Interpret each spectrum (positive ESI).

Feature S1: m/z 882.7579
strong (>30%): 882.753 [C56H100NO6+ (precursor)]
medium (5-30%): 561.489 [C36H65O4+] 585.485 [C38H65O4+] 864.812 865.723
weak (<5%): 197.081 [C10H13O4+] 203.180 262.251 269.229 [C20H29+] 287.239 [C20H31O+] 299.261 337.276 [C21H37O3+] 535.470 [C34H63O4+] 549.490 [C35H65O4+] 559.484 563.507 [C36H67O4+] 571.471 573.488 [C37H65O4+] 575.507 [C37H67O4+] 583.475 [C38H63O4+] 584.572 587.506 [C38H67O4+] 589.518 [C38H69O4+] 595.473 [C39H63O4+] 597.493 [C39H65O4+] 599.505 [C39H67O4+] 601.523 [C39H69O4+] 609.487 [C40H65O4+] 611.507 [C40H67O4+] 623.505 [C41H67O4+] 625.512 637.523 847.742
-> Best ion formula, uncertain: C56H100NO6+. Confidence 0.75. Retention time: 10.0 min.

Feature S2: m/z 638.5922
strong (>30%): 369.352 [C27H45+]
medium (5-30%): 603.529 638.585 [C43H76NO2+ (precursor)]
weak (<5%): 147.118 189.163 259.243 367.332
-> Probably CE 16:2, C43H72O2, as [M+NH4]+. Confidence 0.71. Retention time: 10.5 min.

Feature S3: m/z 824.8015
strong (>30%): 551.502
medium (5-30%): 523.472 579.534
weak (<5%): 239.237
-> Best ion formula, uncertain: C52H106NO5+. Some main peaks are unassigned, so the spectrum may be mixed. Retention time: 10.5 min.

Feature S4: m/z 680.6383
strong (>30%): 369.352 [C27H45+] 383.369 [C28H47+] 663.449 680.633 [C46H82NO2+ (precursor)]
medium (5-30%): 381.350 [C28H45+] 495.262 551.326 607.391
weak (<5%): 147.116 149.142 161.128 203.186 247.248 301.290 [C22H37+] 607.371
-> Likely SE 28:1/18:2, CCCCCC=CCC=CCCCCCCCC(=O)OC1CCC2(C)C(=CCC3C2CCC2(C)C(C(C)CCC(C)C(C)C)CCC32)C1 or a close isomer (C46H78O2, [M+NH4]+). Likely class: Steroids and steroid derivatives. Confidence 0.79. Retention time: 10.9 min.
Possible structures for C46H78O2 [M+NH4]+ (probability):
  SE 28:1/18:2, CCCCCC=CCC=CCCCCCCCC(=O)OC1CCC2(C)C(=CCC3C2CCC2(C)C(C(C)CCC(C)C(C)C)CCC32)C1 0.45
  CCCCCC=CCC=CCCCCCCCC(=O)OC1CCC2(C)C(=CCC3(C)C2CCC2(C)C(C(C)CCCC(C)C)CCC23)C1 0.12
  CCCCCC=CCC=CCCCCCCCC(=O)OC1CCC2(C)C(=CCC3C2CCC2(C)C(C(C)CCCCC(C)C)CCC32)C1 0.04
  something else 0.39

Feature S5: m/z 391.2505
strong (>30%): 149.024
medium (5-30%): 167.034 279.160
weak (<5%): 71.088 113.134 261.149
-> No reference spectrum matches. Candidate ion formulas, none certain: C23H35O5+ 0.15. Retention time: 11.5 min.

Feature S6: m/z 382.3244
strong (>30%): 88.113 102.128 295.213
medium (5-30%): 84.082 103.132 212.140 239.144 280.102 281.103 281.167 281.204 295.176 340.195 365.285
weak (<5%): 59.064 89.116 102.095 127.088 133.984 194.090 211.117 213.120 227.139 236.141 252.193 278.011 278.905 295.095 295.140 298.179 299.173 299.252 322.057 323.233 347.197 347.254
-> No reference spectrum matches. No formula scored well. By mass alone: 102.128 C6H16N+, 88.113 C5H14N+, 84.082 C5H10N+. Retention time: 12.7 min.

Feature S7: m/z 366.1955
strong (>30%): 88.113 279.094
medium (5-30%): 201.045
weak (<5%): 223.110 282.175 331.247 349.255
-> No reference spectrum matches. Candidate ion formulas, none certain: C25H24N3+ 0.55. Assuming C25H24N3+: fragments: 279.094 C20H11N2+, 88.113 C5H14N+. Retention time: 13.7 min.

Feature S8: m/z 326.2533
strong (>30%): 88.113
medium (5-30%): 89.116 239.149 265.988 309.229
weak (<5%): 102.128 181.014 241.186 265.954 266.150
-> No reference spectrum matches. No formula scored well. Precursor loses NH3 to 309.229. By mass alone: 88.113 C5H14N+. Retention time: 15.0 min.

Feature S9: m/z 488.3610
strong (>30%): 471.331 [C26H47O7+ (loss of NH3)] 488.358 [C26H50NO7+ (precursor)]
medium (5-30%): 88.113 277.216 359.207 [C18H31O7+]
weak (<5%): 89.059 97.076 102.129 121.064 [C8H9O+] 133.086 147.082 165.091 [C10H13O2+] 177.118 209.118 [C12H17O3+] 233.190 [C16H25O+] 271.147 315.186 321.242 405.232 405.244
-> Tentatively CC(C)(C)CC(C)(C)c1ccc(OCCOCCOCCOCCOCCOCCO)cc1 or a related isomer (C26H46O7, [M+NH4]+). Likely class: Benzene and substituted derivatives. Confidence 0.53. Retention time: 15.4 min.
Possible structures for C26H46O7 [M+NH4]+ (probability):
  CC(C)(C)CC(C)(C)c1ccc(OCCOCCOCCOCCOCCOCCO)cc1 0.45
  something else 0.55

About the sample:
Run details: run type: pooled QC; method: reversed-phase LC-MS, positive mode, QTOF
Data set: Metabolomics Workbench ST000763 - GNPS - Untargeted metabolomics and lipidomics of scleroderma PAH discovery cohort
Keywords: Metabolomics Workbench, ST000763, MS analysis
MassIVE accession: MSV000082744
